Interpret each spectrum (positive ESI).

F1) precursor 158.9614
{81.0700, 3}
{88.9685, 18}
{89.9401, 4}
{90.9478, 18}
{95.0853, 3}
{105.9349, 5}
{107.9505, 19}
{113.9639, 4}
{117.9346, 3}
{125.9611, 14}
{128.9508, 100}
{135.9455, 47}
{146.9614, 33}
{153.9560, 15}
Likely inorganic or metal-containing ion. RT 13.7 min.

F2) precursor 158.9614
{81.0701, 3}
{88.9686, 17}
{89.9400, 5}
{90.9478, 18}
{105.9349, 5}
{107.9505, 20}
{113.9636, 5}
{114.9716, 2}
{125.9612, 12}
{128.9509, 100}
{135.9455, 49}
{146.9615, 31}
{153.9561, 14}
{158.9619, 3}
Likely inorganic or metal-containing ion. RT 13.4 min.

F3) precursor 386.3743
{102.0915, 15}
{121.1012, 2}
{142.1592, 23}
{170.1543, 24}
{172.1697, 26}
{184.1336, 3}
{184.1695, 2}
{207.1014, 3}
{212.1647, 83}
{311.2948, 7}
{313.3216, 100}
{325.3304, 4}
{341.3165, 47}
Best ion formula, uncertain: C22H48N3O2+. RT 10.5 min.
Peak formulas, by exact mass: 341.3165 C20H41N2O2+ | 313.3216 C19H41N2O+ | 311.2948 C20H39O2+ | 212.1647 C12H22NO2+ | 172.1697 C10H22NO+ | 170.1543 C10H20NO+ | 142.1592 C9H20N+ | 102.0915 C5H12NO+

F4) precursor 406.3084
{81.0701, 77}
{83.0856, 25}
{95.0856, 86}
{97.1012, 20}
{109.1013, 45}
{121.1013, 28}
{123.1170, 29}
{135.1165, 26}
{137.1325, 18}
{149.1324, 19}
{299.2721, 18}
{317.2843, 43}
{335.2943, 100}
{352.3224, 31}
Small ions: 149.1324 C11H17+, 137.1325 C10H17+, 135.1165 C10H15+, 123.1170 C9H15+, 121.1013 C9H13+, 109.1013 C8H13+, 97.1012 C7H13+, 95.0856 C7H11+, 83.0856 C6H11+, 81.0701 C6H9+. Formula candidates: C21H45NO4P+ (87% of fragment height). RT 10.5 min.

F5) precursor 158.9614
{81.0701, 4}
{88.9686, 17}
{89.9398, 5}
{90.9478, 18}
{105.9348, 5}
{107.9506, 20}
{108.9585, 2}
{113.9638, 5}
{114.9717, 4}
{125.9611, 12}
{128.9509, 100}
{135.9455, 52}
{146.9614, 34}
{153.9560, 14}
Likely inorganic or metal-containing ion. RT 13.5 min.

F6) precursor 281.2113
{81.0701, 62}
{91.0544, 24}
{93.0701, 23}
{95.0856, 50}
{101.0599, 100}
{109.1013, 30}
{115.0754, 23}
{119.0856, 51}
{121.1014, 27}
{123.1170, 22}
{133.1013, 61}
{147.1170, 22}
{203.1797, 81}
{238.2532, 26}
A weak lead: FA 16:2;O2 methyl ester, C17H30O4, [M+H-H2O]+. RT 10.6 min.
Peak formulas, by exact mass: 203.1797 C15H23+ | 147.1170 C11H15+ | 133.1013 C10H13+ | 123.1170 C9H15+ | 121.1014 C9H13+ | 119.0856 C9H11+ | 115.0754 C6H11O2+ | 109.1013 C8H13+ | 101.0599 C5H9O2+ | 95.0856 C7H11+ | 93.0701 C7H9+ | 91.0544 C7H7+ | 81.0701 C6H9+

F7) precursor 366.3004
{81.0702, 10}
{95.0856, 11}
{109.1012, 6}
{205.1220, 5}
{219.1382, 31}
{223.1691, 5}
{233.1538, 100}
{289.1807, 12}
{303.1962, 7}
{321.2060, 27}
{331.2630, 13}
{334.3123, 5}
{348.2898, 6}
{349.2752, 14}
Composition C22H40NO3+; not identified further. Much of the strong signal is not assigned to this ion. RT 10.7 min.

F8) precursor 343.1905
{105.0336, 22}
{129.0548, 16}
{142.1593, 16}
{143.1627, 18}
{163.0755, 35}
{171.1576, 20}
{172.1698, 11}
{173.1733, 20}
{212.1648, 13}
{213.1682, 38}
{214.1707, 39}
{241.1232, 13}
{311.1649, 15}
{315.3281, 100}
C21H27O4+; most likely C21H26O4 as [M+H]+. No structure assigned. Much of the strong signal is not assigned to this ion. RT 10.4 min.

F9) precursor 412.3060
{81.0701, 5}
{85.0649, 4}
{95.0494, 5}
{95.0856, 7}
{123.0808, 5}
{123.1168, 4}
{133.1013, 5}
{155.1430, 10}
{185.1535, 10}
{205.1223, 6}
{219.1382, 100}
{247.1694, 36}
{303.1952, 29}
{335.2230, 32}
C23H42NO5+; most likely C23H38O5 as [M+NH4]+. No structure assigned. RT 10.6 min.
Peak formulas, by exact mass: 335.2230 C20H31O4+ | 219.1382 C14H19O2+ | 205.1223 C13H17O2+ | 185.1535 C11H21O2+ | 155.1430 C10H19O+ | 133.1013 C10H13+ | 123.1168 C9H15+ | 123.0808 C8H11O+ | 95.0856 C7H11+ | 95.0494 C6H7O+ | 81.0701 C6H9+

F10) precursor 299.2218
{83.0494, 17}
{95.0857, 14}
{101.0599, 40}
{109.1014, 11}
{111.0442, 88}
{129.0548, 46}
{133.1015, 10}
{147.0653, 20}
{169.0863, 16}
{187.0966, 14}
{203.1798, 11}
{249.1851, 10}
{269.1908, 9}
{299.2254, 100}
Formula candidates: C17H31O4+ (89% of fragment height). Top candidate: [M+H]+ of C17H30O4. Assuming C17H31O4+: assigned ions: 249.1851 C16H25O2+, 203.1798 C15H23+, 187.0966 C9H15O4+, 169.0863 C9H13O3+, 147.0653 C6H11O4+, 133.1015 C10H13+, 129.0548 C6H9O3+, 111.0442 C6H7O2+, 109.1014 C8H13+, 101.0599 C5H9O2+, 95.0857 C7H11+, 83.0494 C5H7O+. RT 10.2 min.

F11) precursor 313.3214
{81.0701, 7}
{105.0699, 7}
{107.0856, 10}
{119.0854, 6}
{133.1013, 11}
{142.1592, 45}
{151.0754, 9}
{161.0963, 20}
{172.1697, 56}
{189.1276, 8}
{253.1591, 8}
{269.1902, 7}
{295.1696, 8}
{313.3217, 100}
C19H41N2O+; most likely C19H40N2O as [M+H]+. No structure assigned. RT 10.3 min.
Peak formulas, by exact mass: 313.3217 precursor | 172.1697 C10H22NO+ | 142.1592 C9H20N+ | 133.1013 C10H13+ | 119.0854 C9H11+ | 107.0856 C8H11+ | 105.0699 C8H9+ | 81.0701 C6H9+

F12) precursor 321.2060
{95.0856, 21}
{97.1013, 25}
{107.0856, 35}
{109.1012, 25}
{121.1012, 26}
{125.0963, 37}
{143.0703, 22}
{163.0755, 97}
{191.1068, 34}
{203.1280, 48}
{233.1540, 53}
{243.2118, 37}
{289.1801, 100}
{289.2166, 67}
C19H29O4+; most likely C19H28O4 as [M+H]+. No structure assigned. RT 10.8 min.
Peak formulas, by exact mass: 289.1801 C18H25O3+ | 243.2118 C18H27+ | 233.1540 C15H21O2+ | 203.1280 C10H19O4+ | 191.1068 C12H15O2+ | 163.0755 C10H11O2+ | 143.0703 C7H11O3+ | 125.0963 C8H13O+ | 121.1012 C9H13+ | 109.1012 C8H13+ | 107.0856 C8H11+ | 97.1013 C7H13+ | 95.0856 C7H11+

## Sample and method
Source given for the study: Ocean Environmental Samples
Acquired on: Q Exactive
Method: Q Exactive LC-MS
Title: 220420 PlumesBlooms EnvMetabOrbi
